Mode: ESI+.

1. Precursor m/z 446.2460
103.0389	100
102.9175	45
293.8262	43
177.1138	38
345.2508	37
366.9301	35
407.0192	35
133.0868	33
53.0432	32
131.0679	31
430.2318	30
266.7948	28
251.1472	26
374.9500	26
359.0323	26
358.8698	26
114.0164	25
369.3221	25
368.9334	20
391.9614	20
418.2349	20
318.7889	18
Unknown. Eluted at 3.1 min.

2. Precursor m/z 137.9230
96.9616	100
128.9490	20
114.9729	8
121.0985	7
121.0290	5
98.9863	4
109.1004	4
Likely inorganic or metal-containing ion. Eluted at 3.2 min.

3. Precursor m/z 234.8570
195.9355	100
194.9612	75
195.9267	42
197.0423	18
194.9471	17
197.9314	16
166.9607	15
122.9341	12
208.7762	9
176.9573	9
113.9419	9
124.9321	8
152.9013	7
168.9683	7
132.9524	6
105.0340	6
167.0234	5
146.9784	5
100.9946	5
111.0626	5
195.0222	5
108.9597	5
Likely inorganic or metal-containing ion. Eluted at 3.2 min.

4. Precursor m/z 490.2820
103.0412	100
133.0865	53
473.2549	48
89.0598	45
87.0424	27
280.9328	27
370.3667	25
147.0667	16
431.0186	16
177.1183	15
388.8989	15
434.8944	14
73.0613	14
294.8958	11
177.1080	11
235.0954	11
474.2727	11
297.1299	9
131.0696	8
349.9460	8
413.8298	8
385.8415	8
Neutral losses: NH3 to 473.2549. Eluted at 3.2 min.

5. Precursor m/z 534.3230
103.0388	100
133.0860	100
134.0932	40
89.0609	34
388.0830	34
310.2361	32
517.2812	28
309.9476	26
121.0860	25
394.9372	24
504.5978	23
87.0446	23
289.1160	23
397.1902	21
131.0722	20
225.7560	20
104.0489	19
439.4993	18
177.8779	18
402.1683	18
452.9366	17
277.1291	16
Unknown. Eluted at 3.3 min.

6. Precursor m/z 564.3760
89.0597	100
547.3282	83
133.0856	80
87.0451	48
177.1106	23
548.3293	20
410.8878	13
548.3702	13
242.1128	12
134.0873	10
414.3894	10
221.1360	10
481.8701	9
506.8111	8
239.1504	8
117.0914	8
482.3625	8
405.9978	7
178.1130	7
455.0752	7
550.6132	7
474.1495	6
No confident match or formula. Eluted at 3.3 min.

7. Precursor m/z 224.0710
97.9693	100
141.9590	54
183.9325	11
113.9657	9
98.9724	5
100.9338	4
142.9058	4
Probably not a sample metabolite as such: iron adduct ion, FeC7H20O4+. Eluted at 3.3 min.

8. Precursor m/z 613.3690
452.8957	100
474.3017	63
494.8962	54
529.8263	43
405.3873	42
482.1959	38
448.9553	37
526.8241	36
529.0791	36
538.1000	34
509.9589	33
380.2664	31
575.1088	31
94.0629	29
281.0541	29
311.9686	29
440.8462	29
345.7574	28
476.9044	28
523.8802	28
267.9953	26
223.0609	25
Best ion formula, uncertain: C34H54NaO8+. This ion alone may not settle the call. Eluted at 3.3 min.

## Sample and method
Mass spectrometer: Xevo TQ MS
Run type: blank
Project: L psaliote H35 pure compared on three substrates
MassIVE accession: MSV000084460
